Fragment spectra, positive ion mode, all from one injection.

dict(Id=1, ChargeState="1+", Precursor=739.2089, peak_list=[(457.1133, 999, "C23H21O10+"), (355.0805, 659, "C19H15O7+"), (379.0813, 554, "C21H15O7+"), (325.0709, 507, "C18H13O6+"), (409.0917, 437, "C22H17O8+"), (421.0925, 410, "C23H17O8+"), (337.0692, 371), (439.1023, 359, "C23H19O9+"), (403.0806, 349, "C23H15O7+"), (625.1559, 209, "C31H29O14+ loss of C2H10O5"), (391.0814, 205, "C22H15O7+"), (571.1449, 175, "C28H27O13+ loss of C5H12O6"), (445.0923, 172), (553.1326, 169), (685.1736, 146), (307.0602, 134, "C18H11O5+"), (349.0682, 132), (667.1713, 121), (487.1022, 92), (313.0686, 81), (619.1517, 77, "C25H31O18+ loss of C8H8O"), (295.0611, 75, "C17H11O5+"), (375.0863, 75, "C22H15O6+"), (481.1156, 74), (103.0389, 70, "C4H7O3+"), (475.1193, 69), (361.0726, 68, "C21H13O6+"), (601.1497, 62), (85.0288, 59, "C4H5O2+"), (523.1229, 58), (322.2093, 52), (229.0704, 52, "C10H13O6+"), (215.7899, 49), (215.9405, 47), (348.4161, 47), (73.1008, 46, "C5H13+")])
Call: Tentatively CC(O)(CC(=O)O)CC(=O)OCC1OC(c2c(O)c(C3OC(CO)C(O)C(O)C3O)c(O)c3c(=O)cc(-c4ccc(O)cc4)oc23)C(O)C(O)C1O or a related isomer (C33H38O19, [M+H]+). Likely class: Flavonoids. Confidence 0.52. Retention 246 s.
Ranked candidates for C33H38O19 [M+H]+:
CC(O)(CC(=O)O)CC(=O)OCC1OC(c2c(O)c(C3OC(CO)C(O)C(O)C3O)c(O)c3c(=O)cc(-c4ccc(O)cc4)oc23)C(O)C(O)C1O 0.26
CC(O)(CC(=O)O)CC(=O)OCC1OC(c2c(O)c(C3OC(CO)C(O)C(O)C3O)c3oc(-c4ccc(O)cc4)cc(=O)c3c2O)C(O)C(O)C1O 0.12
none of these 0.62

dict(Id=2, ChargeState="1+", Precursor=519.1981, peak_list=[(204.0655, 999, "C11H10NO3+"), (166.0862, 135, "C9H12NO2+"), (357.1443, 104, "C19H21N2O5+ loss of C6H10O5"), (190.0499, 47, "C10H8NO3+"), (334.0918, 34), (136.0756, 34), (325.1180, 33), (172.0395, 33)])
Call: Best ion formula, uncertain: C25H31N2O10+. Another ion of the same compound would help confirm this. Confidence 0.69. Retention 249 s.

dict(Id=3, ChargeState="1+", Precursor=537.2086, peak_list=[(301.1181, 999, "C16H17N2O4+"), (204.0655, 789, "C11H10NO3+"), (343.1287, 435, "C18H19N2O5+ loss of C7H14O6"), (166.0862, 188, "C9H12NO2+"), (357.1447, 131, "C19H21N2O5+ loss of C6H12O6"), (319.1289, 70, "C16H19N2O5+"), (273.1239, 59, "C15H17N2O3+"), (325.1174, 44, "C18H17N2O4+"), (283.1074, 44, "C16H15N2O3+"), (148.0387, 43, "C8H6NO2+"), (190.0499, 33), (339.1336, 30)])
Call: Ion C25H33N2O11+, likely [M+H]+ of C25H32N2O11; structure open. Confidence 0.70. Retention 249 s.

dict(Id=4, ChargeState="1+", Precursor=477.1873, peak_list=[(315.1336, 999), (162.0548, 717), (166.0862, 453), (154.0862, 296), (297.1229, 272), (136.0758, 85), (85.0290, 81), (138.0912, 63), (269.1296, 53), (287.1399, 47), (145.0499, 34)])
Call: Neutral losses: C6H10O5 to 315.1336, C6H12O6 to 297.1229. Tentative formulas, best first: C23H29N2O9+, score 0.59. If right, neutral C23H28N2O9, [M+H]+. Assuming C23H29N2O9+: fragments: 315.1336 C17H19N2O4+, 297.1229 C17H17N2O3+, 287.1399 C16H19N2O3+, 269.1296 C16H17N2O2+, 166.0862 C9H12NO2+, 162.0548 C9H8NO2+, 154.0862 C8H12NO2+, 138.0912 C8H12NO+, 136.0758 C8H10NO+, 85.0290 C4H5O2+. Retention 254 s.

dict(Id=5, ChargeState="1+", Precursor=591.2266, peak_list=[(591.2250, 999, "C24H40NaO15+ (precursor)"), (411.1621, 830, "C18H28NaO9+ loss of C6H12O6"), (429.1736, 403, "C18H30NaO10+ loss of C6H10O5"), (299.1037, 54), (267.1192, 41), (149.0748, 37), (444.4906, 33), (440.8011, 32), (63.8829, 26)])
Call: Best ion formula, uncertain: C24H40NaO15+. Confidence 0.54. Retention 255 s.

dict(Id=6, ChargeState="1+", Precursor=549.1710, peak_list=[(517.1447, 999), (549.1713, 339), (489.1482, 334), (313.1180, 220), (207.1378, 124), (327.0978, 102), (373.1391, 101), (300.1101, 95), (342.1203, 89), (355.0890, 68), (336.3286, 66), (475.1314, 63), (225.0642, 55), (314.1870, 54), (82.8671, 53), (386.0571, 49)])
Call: Neutral losses: CH4O to 517.1447, C2H4O2 to 489.1482, C6H8O6 to 373.1391. Retention 259 s.

dict(Id=7, ChargeState="1+", Precursor=462.2333, peak_list=[(265.1433, 999, "C15H21O4+ loss of C6H15NO6"), (247.1327, 663, "C15H19O3+"), (91.0546, 344, "C7H7+"), (217.1219, 216, "C14H17O2+"), (145.0497, 129, "C6H9O4+"), (85.0293, 86, "C4H5O2+"), (199.1118, 82, "C14H15O+"), (97.0292, 76, "C5H5O2+"), (149.0967, 74, "C10H13O+"), (235.1327, 61, "C14H19O3+"), (336.3519, 58), (127.0393, 54, "C6H7O3+"), (229.1213, 53), (323.3960, 51), (161.0969, 47, "C11H13O+"), (93.9886, 42), (135.1000, 40), (141.0833, 39), (60.0343, 37)])
Call: Best ion formula, uncertain: C21H36NO10+. Another ion of the same compound would help confirm this. Confidence 0.86. Retention 260 s.

dict(Id=8, ChargeState="1+", Precursor=547.1658, peak_list=[(223.0599, 999, "C11H11O5+"), (385.1110, 487), (85.0291, 61, "C4H5O2+"), (136.0499, 60), (112.1457, 59)])
Call: Best ion formula, uncertain: C23H31O15+. Confidence 0.89. Retention 260 s.

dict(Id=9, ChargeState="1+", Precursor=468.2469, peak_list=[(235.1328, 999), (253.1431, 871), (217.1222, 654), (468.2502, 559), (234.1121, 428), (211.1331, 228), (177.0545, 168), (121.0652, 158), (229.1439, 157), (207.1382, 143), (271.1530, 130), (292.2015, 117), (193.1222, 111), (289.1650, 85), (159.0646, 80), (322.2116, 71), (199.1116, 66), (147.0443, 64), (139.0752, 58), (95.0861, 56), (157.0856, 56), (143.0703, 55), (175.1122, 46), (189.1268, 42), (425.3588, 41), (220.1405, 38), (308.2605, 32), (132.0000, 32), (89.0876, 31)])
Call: Low-mass fragments fit 143.0703 C7H11O3+, 121.0652 C8H9O+, 95.0861 C7H11+. Retention 260 s.

dict(Id=10, ChargeState="1+", Precursor=429.1737, peak_list=[(267.1199, 999, "C12H20NaO5+ loss of C6H10O5"), (336.3565, 64), (367.1710, 36), (336.3217, 35), (144.9129, 31)])
Call: Best ion formula, uncertain: C18H30NaO10+. Confidence 0.68. Retention 260 s.

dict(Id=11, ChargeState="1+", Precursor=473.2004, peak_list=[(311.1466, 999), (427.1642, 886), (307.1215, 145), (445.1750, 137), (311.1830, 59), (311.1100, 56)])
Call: Ion C20H34NaO11+, likely [M+Na]+ of C20H34O11; structure open. Retention 261 s.

dict(Id=12, ChargeState="1+", Precursor=614.2449, peak_list=[(417.1533, 999, "C22H25O8+ loss of C6H15NO6"), (167.0702, 885, "C9H11O3+"), (233.0802, 433, "C13H13O4+"), (235.0961, 423, "C13H15O4+"), (181.0495, 329, "C9H9O4+"), (251.0907, 183, "C13H15O5+"), (387.1450, 182, "C21H23O7+"), (399.1437, 141), (263.0918, 120, "C14H15O5+"), (281.1011, 113, "C14H17O6+"), (435.1657, 89, "C22H27O9+ loss of C6H13NO5"), (187.0753, 72, "C12H11O2+"), (221.0804, 70, "C12H13O4+"), (219.1021, 64, "C13H15O3+"), (205.0842, 62), (195.0648, 59, "C10H11O4+"), (355.9890, 57), (84.0452, 53), (153.0419, 52), (193.1040, 44)])
Call: Tentatively COc1cc(C(=O)C2COC(c3cc(OC)c(OC4OC(CO)C(O)C(O)C4O)c(OC)c3)C2CO)cc(OC)c1O or a related isomer (C28H36O14, [M+NH4]+). Likely class: Lignan glycosides. Confidence 0.51. Retention 262 s.

dict(Id=13, ChargeState="1+", Precursor=586.2709, peak_list=[(227.1277, 999, "C12H19O4+"), (97.0288, 702, "C5H5O2+"), (145.0497, 179, "C6H9O4+"), (127.0389, 171, "C6H7O3+"), (169.0858, 167, "C9H13O3+"), (245.1387, 123, "C12H21O5+"), (389.1768, 102), (181.1220, 75, "C11H17O2+"), (209.1168, 74, "C12H17O3+"), (353.1607, 70), (371.1709, 66), (191.1068, 63, "C12H15O2+"), (185.1177, 40, "C10H17O3+"), (167.1058, 34), (85.0289, 33)])
Call: Best ion formula, uncertain: C24H44NO15+. Confidence 0.79. Retention 265 s.

dict(Id=14, ChargeState="1+", Precursor=411.1993, peak_list=[(411.1986, 999, "C19H32NaO8+ (precursor)"), (231.1354, 122, "C13H20NaO2+ loss of C6H12O6"), (203.0525, 120, "C6H12NaO6+"), (175.0729, 30, "C9H12NaO2+")])
Call: Ion C19H32NaO8+, likely [M+Na]+ of C19H32O8; structure open. Confidence 0.72. Retention 267 s.
Ranked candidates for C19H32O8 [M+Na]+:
9,13-Dihydroxy-4-megastigmen-3-one 9-glucoside, CC(CCC1C(CO)=CC(=O)CC1(C)C)OC1OC(CO)C(O)C(O)C1O 0.30
CC(=O)CCC1=C(C)C(OC2OC(CO)C(O)C(O)C2O)C(O)CC1(C)C 0.09
CC1=C(CCC(C)O)C(C)(C)C(OC2OC(CO)C(O)C(O)C2O)CC1=O 0.08
icariside B5, CC1=CC(=O)CC(C)(C)C1(O)CCC(C)OC1OC(CO)C(O)C(O)C1O 0.06
none of these 0.47

dict(Id=15, ChargeState="1+", Precursor=603.2993, peak_list=[(603.2982, 999, "C27H48NaO13+ (precursor)"), (425.2502, 374, "C21H38NaO7+ loss of C6H10O6"), (423.2351, 124, "C21H36NaO7+ loss of C6H12O6"), (203.0517, 16)])
Call: Ion C27H48NaO13+, likely [M+Na]+ of C27H48O13; structure open. This scan alone may not settle the call. Confidence 0.91. Retention 271 s.

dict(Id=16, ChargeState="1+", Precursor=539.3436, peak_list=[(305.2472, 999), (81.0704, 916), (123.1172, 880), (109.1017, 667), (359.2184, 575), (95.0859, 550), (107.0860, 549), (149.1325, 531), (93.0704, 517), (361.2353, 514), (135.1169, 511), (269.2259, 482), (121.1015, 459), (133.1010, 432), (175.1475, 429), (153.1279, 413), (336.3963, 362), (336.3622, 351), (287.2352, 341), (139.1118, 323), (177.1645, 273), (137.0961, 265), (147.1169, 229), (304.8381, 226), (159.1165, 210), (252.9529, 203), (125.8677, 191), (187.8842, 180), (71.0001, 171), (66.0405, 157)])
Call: Low-mass fragments fit 159.1165 C12H15+, 153.1279 C10H17O+, 149.1325 C11H17+, 147.1169 C11H15+, 139.1118 C9H15O+, 137.0961 C9H13O+, 135.1169 C10H15+, 133.1010 C10H13+, 123.1172 C9H15+, 121.1015 C9H13+, 109.1017 C8H13+, 107.0860 C8H11+, 95.0859 C7H11+, 93.0704 C7H9+, 81.0704 C6H9+. Tentative formulas, best first: C27H47N4O7+, score 0.08. Retention 273 s.

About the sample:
Source: Aloiampelos ciliaris
MS platform: Orbitrap Fusion
Setting: botanical garden, adult live plants
Material: leaf
Project: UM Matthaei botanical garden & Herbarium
